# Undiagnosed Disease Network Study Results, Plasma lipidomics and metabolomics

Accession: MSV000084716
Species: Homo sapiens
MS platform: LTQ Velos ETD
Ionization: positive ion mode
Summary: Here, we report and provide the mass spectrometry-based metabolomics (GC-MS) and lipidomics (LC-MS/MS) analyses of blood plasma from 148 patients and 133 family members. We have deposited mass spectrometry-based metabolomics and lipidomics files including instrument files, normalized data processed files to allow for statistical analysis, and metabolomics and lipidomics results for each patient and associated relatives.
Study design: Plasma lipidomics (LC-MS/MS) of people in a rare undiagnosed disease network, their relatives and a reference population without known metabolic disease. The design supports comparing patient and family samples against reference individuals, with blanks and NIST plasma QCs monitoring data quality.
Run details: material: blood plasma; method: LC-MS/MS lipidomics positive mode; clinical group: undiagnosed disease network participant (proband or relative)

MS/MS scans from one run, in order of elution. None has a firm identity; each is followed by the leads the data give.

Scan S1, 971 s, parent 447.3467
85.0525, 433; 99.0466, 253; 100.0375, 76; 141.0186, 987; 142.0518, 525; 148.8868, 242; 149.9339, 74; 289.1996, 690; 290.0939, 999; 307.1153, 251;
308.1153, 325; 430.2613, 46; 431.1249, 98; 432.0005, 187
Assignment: Tentative composition C28H47O4+. This scan alone may not settle the call. Much of the strong signal is not assigned to this ion.

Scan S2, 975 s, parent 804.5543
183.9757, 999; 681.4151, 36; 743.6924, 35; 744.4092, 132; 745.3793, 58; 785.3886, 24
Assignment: Tentative composition C46H79NO8P+. This scan alone may not settle the call.

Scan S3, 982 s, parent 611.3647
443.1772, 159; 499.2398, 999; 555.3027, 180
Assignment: Losses from the precursor: C4H8 to 555.3027. Tentative composition C40H52O3P+. Likely class: Benzene and substituted derivatives. Confidence 0.66.
Chance of each structure for C40H51O3P [M+H]+: CC(C)(C)c1ccc(OP(Oc2ccc(-c3ccccc3)cc2)Oc2ccc(C(C)(C)C)cc2C(C)(C)C)c(C(C)(C)C)c1 (in silico): 10% | other: 90%

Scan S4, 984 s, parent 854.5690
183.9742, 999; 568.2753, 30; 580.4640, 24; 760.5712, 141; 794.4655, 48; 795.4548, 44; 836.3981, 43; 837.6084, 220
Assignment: Tentative composition C50H81NO8P+. This scan alone may not settle the call. Much of the strong signal is not assigned to this ion.

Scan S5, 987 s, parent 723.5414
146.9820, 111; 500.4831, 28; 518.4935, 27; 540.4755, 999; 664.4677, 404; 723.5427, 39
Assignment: Losses from the precursor: C3H9N to 664.4677. Assigned ions: 664.4677 C36H68NNaO6P+, 146.9820 C2H5NaO4P+. Tentatively the lipid SM 34:2;O2 (C39H77N2O6P, [M+Na]+). Confidence 0.55.

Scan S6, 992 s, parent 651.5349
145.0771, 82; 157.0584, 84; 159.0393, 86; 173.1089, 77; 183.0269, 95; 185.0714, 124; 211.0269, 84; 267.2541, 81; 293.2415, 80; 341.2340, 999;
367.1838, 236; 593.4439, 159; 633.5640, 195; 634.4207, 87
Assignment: The ion is C43H71O4+. This scan alone may not settle the call. Much of the strong signal is not assigned to this ion.

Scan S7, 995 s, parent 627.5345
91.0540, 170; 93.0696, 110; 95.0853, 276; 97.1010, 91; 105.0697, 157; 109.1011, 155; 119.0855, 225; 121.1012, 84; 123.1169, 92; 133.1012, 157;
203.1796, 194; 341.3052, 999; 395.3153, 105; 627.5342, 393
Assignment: Fragment formulas: 341.3052 C21H41O3+, 119.0855 C9H11+, 95.0853 C7H11+. Tentative composition C41H71O4+.

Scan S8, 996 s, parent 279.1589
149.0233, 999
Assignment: Ion C16H23O4+, likely [M+H]+ of C16H22O4; structure open. Likely class: Benzene and substituted derivatives. This scan alone may not settle the call. Confidence 0.73.
Chance of each structure for C16H22O4 [M+H]+: Dibutyl phthalate, CCCCOC(=O)c1ccccc1C(=O)OCCCC: 25% | Diisobutyl phthalate, CC(C)COC(=O)c1ccccc1C(=O)OCC(C)C: 4% | Octyl hydrogen phthalate, CCCCCCCCOC(=O)c1ccccc1C(=O)O: 4% | other: 67%

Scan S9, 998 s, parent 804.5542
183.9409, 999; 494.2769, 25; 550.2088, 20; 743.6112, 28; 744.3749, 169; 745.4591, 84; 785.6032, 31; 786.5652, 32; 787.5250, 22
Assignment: Tentative composition C46H79NO8P+. This scan alone may not settle the call. Confidence 0.70.

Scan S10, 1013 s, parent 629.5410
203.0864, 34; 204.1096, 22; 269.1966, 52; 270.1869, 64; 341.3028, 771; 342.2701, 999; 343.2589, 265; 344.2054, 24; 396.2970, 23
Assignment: Tentative composition C41H71O4+. The selected precursor is its M+2 isotope peak.

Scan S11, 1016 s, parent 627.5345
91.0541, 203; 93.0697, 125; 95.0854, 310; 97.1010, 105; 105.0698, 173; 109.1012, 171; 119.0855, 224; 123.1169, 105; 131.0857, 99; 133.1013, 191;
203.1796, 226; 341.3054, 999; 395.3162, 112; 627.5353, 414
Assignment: Peaks explained: 341.3054 C21H41O3+, 203.1796 C15H23+, 133.1013 C10H13+, 119.0855 C9H11+, 95.0854 C7H11+, 91.0541 C7H7+. Tentative composition C41H71O4+.

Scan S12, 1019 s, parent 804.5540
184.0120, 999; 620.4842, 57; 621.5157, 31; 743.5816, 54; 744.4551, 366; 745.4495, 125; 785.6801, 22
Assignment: Tentative composition C46H79NO8P+. This scan alone may not settle the call.

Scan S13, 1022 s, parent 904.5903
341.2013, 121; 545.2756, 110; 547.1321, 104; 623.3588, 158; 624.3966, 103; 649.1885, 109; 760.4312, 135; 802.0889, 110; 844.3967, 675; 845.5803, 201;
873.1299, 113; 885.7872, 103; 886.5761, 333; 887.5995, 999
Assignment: Tentative composition C47H87NO13P+.

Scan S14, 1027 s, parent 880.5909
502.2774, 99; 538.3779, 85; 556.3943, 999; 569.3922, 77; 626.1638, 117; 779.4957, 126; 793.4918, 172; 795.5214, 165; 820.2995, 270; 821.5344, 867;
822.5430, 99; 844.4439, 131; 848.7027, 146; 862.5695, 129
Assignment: Tentative composition C45H87NO13P+. This scan alone may not settle the call.

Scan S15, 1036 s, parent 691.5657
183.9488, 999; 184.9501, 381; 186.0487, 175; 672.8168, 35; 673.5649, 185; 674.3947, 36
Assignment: Likely inorganic or metal-containing ion. Confidence 0.80.

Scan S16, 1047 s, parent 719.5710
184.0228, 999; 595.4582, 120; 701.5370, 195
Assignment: Tentative composition C39H80N2O7P+. This scan alone may not settle the call.

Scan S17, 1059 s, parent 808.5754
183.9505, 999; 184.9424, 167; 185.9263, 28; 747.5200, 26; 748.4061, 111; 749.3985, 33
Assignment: Tentative composition C46H81NO8P+. The selected precursor is its M+2 isotope peak.

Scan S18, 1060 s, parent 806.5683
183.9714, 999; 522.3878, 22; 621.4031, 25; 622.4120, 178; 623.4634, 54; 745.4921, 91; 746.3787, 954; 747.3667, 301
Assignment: Tentative composition C46H81NO8P+. Much of the strong signal is not assigned to this ion.

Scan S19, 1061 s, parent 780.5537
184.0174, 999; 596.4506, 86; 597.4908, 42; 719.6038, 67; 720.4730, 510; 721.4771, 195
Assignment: Tentative composition C44H79NO8P+.

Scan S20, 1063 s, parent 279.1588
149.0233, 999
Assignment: Ion C16H23O4+, likely [M+H]+ of C16H22O4; structure open. Confidence 0.77.
Chance of each structure for C16H22O4 [M+H]+: Diisobutyl phthalate, CC(C)COC(=O)c1ccccc1C(=O)OCC(C)C: 27% | Dibutyl phthalate, CCCCOC(=O)c1ccccc1C(=O)OCCCC: 7% | Octyl hydrogen phthalate, CCCCCCCCOC(=O)c1ccccc1C(=O)O: 6% | other: 60%

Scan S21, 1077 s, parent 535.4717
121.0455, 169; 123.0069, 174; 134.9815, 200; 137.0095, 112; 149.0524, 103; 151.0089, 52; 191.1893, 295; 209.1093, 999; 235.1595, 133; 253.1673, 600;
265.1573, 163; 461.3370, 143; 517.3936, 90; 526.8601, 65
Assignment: The ion is C34H63O4+. This scan alone may not settle the call. Much of the strong signal is not assigned to this ion.

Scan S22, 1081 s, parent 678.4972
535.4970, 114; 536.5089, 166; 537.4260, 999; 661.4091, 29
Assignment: Likely the lipid PE 31:1 (C36H70NO8P, [M+H]+). The selected precursor is its M+2 isotope peak. Confidence 0.75.

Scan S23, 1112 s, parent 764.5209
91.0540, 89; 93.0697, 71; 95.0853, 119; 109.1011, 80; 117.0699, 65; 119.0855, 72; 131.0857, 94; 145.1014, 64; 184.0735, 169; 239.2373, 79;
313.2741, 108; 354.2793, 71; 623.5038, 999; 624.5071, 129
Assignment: Losses from the precursor: C2H8NO4P to 623.5038. Tentative composition C43H75NO8P+. This scan alone may not settle the call. Confidence 0.67.

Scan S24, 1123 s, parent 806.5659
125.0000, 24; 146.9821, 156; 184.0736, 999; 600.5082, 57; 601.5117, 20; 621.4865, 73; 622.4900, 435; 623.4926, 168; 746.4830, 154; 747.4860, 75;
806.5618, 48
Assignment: Ion C46H81NO8P+, likely [M+H]+ of C46H80NO8P; structure open. This scan alone may not settle the call. Confidence 0.74.

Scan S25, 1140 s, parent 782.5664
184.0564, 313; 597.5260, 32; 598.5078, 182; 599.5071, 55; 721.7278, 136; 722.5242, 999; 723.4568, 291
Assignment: Tentative composition C44H81NO8P+. Likely class: Glycerophospholipids. This scan alone may not settle the call. Confidence 0.74.

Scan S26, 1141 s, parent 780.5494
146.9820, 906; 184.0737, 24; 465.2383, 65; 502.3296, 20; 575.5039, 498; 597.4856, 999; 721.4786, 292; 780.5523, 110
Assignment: Losses from the precursor: C3H9N to 721.4786. Ion C42H80NNaO8P+, likely [M+Na]+ of C42H80NO8P; structure open. Likely class: Glycerophospholipids. Confidence 0.83.

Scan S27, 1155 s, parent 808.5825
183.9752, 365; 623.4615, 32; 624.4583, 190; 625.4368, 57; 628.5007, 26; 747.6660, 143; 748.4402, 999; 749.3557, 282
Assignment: The ion is C46H83NO8P+. This scan alone may not settle the call. Much of the strong signal is not assigned to this ion.

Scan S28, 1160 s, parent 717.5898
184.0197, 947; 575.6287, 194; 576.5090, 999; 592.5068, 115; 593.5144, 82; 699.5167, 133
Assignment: Tentative composition C40H82N2O6P+. This scan alone may not settle the call.

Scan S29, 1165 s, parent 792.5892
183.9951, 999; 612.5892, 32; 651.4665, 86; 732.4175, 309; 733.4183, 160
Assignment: Tentatively the lipid PC O-38:6 (C46H82NO7P, [M+H]+). Confidence 0.60.
